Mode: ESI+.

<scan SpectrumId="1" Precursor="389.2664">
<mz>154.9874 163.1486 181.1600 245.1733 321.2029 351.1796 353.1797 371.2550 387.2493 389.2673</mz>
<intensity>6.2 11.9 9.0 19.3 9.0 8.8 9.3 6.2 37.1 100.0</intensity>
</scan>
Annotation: Tentative composition C22H38NaO4+. It comes off at 169 s.

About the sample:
Instrument: maXis
Run type: standard
Material: synthetic acyl ester mixture with fatty acid C22:3
Method: LC-MS/MS, maXis Q-ToF, positive mode
Data set: Synthetic mixtures of acyl esters
